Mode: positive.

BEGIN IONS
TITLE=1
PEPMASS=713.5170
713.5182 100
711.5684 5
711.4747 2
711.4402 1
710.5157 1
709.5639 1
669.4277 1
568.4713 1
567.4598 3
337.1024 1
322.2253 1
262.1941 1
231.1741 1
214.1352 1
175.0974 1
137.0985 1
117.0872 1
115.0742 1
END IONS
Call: Mass differences fit C6H10O4 to 567.4598. No confident formula. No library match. Elutes at 6.3 min.

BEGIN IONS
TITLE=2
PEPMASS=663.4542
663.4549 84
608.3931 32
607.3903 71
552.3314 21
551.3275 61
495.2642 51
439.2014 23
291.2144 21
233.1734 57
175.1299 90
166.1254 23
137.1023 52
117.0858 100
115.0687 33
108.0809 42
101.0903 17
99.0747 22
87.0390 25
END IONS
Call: Ion formula C42H64O4P+; adduct and structure open. A better scan would help confirm this. Some main peaks are unassigned, so the spectrum may be mixed. Elutes at 6.3 min.

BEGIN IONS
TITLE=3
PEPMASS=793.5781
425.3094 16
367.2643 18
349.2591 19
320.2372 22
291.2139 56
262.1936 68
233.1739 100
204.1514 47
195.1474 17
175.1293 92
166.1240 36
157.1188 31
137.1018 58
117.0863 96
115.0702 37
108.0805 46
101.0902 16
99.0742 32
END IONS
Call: Best ion formula, uncertain: C44H83NaO8P+. Another ion of the same compound would help confirm this. Some main peaks are unassigned, so the spectrum may be mixed. Elutes at 6.3 min.

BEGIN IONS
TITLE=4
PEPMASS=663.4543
663.4532 100 precursor
608.3933 30
607.3897 59 C38H56O4P+ (loss of C4H8)
552.3292 24
551.3277 53 C34H48O4P+
496.2714 16
495.2647 48 C30H40O4P+
439.2065 15
291.2122 10 C22H27+
233.1719 25
175.1286 39
166.1236 18
159.1335 9
137.1030 20
117.0857 50
115.0713 15
108.0807 23
87.0380 9
END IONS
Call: [M+H]+ of C42H63O4P; best candidate, uncertain: Tris(2,4-di-tert-butylphenyl)phosphate, CC(C)(C)c1ccc(OP(=O)(Oc2ccc(C(C)(C)C)cc2C(C)(C)C)Oc2ccc(C(C)(C)C)cc2C(C)(C)C)c(C(C)(C)C)c1. Likely class: Organic phosphoric acids and derivatives. Elutes at 6.3 min.
Chance of each structure for C42H63O4P [M+H]+: Tris(2,4-di-tert-butylphenyl)phosphate, CC(C)(C)c1ccc(OP(=O)(Oc2ccc(C(C)(C)C)cc2C(C)(C)C)Oc2ccc(C(C)(C)C)cc2C(C)(C)C)c(C(C)(C)C)c1, p=0.52; tris(2,6-ditert-butylphenyl) phosphate, CC(C)(C)c1cccc(C(C)(C)C)c1OP(=O)(Oc1c(C(C)(C)C)cccc1C(C)(C)C)Oc1c(C(C)(C)C)cccc1C(C)(C)C, p=0.06; something else, p=0.42

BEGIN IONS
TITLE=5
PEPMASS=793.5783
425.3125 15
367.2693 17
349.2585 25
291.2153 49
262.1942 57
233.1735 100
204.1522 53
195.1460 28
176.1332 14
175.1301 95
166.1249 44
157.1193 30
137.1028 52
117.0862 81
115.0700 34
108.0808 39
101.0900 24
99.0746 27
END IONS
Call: Best ion formula, uncertain: C44H83NaO8P+. Another ion of the same compound would help confirm this. Some main peaks are unassigned, so the spectrum may be mixed. Elutes at 6.3 min.

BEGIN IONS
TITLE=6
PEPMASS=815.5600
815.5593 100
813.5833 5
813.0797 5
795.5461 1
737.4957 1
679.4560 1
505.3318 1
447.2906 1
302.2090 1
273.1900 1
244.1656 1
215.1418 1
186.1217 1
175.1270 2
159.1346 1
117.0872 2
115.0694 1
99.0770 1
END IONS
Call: Best ion formula, uncertain: C46H81NaO8P+. Another ion of the same compound would help confirm this. Elutes at 6.3 min.

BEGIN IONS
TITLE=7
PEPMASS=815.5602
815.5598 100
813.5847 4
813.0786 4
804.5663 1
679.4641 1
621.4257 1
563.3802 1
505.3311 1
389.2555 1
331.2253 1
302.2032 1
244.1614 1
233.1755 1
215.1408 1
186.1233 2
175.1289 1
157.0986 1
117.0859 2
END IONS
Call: Best ion formula, uncertain: C46H81NaO8P+. Another ion of the same compound would help confirm this. Elutes at 6.3 min.

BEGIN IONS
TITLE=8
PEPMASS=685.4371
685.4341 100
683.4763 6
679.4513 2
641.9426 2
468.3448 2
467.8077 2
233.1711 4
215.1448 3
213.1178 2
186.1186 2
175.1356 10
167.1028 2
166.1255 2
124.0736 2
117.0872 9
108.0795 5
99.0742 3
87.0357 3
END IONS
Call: Ion formula C42H63NaO4P+; adduct and structure open. Another ion of the same compound would help confirm this. Elutes at 6.3 min.

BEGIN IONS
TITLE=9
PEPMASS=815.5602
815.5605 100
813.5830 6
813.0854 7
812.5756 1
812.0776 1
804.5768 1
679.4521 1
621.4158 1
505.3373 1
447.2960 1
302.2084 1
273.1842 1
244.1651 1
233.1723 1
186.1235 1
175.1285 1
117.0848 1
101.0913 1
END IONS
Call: Best ion formula, uncertain: C46H81NaO8P+. Another ion of the same compound would help confirm this. Elutes at 6.3 min.

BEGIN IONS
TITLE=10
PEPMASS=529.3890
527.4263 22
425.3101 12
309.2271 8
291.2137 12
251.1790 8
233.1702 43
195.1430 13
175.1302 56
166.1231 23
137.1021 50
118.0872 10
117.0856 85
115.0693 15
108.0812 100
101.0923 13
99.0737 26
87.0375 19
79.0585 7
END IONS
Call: Best ion formula, uncertain: C33H53O5+. Another ion of the same compound would help confirm this. Some main peaks are unassigned, so the spectrum may be mixed. Elutes at 6.4 min.

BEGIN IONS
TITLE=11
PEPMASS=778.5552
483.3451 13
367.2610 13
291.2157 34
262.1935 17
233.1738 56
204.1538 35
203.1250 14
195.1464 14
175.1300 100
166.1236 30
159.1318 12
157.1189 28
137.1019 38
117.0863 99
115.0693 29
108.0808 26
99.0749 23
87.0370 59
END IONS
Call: By mass alone: 166.1236 C10H16NO+, 108.0808 C7H10N+. No confident formula. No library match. Elutes at 6.4 min.

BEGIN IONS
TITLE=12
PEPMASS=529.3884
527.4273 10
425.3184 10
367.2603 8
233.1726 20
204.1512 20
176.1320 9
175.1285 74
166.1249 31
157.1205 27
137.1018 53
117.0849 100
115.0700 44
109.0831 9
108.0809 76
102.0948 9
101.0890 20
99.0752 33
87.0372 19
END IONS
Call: Best ion formula, uncertain: C33H53O5+. Another ion of the same compound would help confirm this. Some main peaks are unassigned, so the spectrum may be mixed. Elutes at 6.4 min.

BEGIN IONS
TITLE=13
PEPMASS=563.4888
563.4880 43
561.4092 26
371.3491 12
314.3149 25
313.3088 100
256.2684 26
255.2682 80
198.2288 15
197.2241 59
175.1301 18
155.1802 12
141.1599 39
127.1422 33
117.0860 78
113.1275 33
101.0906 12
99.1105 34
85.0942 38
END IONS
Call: C32H67O7+; most likely C32H66O7 as [M+H]+. No structure assigned. Some main peaks are unassigned, so the spectrum may be mixed. Elutes at 6.4 min.

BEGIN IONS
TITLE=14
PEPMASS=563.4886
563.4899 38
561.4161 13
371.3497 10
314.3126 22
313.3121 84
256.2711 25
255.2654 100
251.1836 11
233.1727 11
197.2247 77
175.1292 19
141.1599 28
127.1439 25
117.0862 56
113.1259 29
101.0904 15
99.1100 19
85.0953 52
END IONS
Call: C32H67O7+; most likely C32H66O7 as [M+H]+. No structure assigned. Elutes at 6.4 min.

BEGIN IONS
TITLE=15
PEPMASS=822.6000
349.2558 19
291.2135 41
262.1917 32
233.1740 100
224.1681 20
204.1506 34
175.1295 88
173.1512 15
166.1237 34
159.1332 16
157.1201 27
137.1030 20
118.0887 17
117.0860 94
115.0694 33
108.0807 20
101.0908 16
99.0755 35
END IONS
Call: By mass alone: 166.1237 C10H16NO+, 108.0807 C7H10N+. No confident formula. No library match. Elutes at 6.4 min.

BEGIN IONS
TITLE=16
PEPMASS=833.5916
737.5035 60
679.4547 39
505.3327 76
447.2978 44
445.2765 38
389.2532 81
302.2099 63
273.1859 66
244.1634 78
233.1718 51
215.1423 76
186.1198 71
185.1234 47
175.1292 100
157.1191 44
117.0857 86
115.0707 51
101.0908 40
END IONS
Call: Best ion formula, uncertain: C48H83NO8P+. The selected precursor is its M+1 isotope peak. Elutes at 6.4 min.

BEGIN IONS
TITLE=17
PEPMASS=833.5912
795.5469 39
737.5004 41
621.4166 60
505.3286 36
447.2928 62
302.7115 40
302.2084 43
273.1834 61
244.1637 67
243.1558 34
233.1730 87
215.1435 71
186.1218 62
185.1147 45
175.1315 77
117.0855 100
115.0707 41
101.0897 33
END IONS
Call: Best ion formula, uncertain: C48H83NO8P+. The selected precursor is its M+1 isotope peak. Elutes at 6.4 min.

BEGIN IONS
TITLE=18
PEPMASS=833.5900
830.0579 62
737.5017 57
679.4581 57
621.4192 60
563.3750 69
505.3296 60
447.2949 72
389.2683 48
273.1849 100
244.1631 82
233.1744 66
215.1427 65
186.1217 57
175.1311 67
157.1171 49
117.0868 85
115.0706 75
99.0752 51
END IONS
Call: Best ion formula, uncertain: C48H83NO8P+. The selected precursor is its M+1 isotope peak. Elutes at 6.5 min.

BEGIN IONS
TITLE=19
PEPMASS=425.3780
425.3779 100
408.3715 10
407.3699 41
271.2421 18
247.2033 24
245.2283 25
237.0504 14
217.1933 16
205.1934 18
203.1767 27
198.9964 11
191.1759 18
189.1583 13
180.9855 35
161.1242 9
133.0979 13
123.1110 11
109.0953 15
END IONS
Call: Ion formula C30H49O+; adduct and structure open. Elutes at 6.5 min.

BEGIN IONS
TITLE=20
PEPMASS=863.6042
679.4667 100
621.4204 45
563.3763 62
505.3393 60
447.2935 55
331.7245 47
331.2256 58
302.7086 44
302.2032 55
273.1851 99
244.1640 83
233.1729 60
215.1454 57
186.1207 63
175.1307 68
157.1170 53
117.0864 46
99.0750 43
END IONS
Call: No confident formula. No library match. Elutes at 6.5 min.

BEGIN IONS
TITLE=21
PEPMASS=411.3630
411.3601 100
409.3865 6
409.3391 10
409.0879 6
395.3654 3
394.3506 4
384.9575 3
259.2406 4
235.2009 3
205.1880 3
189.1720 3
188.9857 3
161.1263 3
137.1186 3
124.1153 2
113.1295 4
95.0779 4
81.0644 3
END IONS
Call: Best ion formula, uncertain: C29H47O+. A better scan would help confirm this. Elutes at 6.6 min.

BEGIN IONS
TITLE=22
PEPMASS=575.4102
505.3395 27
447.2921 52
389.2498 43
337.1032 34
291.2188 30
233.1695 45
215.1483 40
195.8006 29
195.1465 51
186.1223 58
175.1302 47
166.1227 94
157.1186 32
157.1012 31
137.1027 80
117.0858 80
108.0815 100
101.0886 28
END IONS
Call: By mass alone: 157.1012 C12H13+, 108.0815 C7H10N+. No confident formula. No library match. Elutes at 6.7 min.

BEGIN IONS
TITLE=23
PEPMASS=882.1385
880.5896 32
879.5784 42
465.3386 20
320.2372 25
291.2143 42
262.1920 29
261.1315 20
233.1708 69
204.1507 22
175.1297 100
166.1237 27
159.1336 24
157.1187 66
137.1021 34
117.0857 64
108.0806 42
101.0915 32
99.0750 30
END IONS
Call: By mass alone: 166.1237 C10H16NO+, 108.0806 C7H10N+. No confident formula. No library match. Elutes at 6.7 min.

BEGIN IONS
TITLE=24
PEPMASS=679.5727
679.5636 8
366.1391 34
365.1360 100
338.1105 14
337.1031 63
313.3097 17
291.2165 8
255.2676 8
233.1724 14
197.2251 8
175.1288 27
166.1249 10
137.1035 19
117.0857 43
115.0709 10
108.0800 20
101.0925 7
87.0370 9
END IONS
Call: Best ion formula, uncertain: C38H79O9+. Elutes at 6.8 min.

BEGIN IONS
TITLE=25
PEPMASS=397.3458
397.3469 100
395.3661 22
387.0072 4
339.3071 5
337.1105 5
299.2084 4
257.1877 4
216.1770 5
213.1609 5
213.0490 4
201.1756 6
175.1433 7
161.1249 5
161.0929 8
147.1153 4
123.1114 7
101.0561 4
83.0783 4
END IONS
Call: Best ion formula, uncertain: C28H45O+. A better scan would help confirm this. Elutes at 6.8 min.

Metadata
Organism: Homo sapiens
MS platform: maXis
Study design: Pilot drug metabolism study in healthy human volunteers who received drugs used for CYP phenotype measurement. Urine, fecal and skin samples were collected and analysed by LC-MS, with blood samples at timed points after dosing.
Material: skin
Clinical group: healthy
Data set: DrugMetabolism
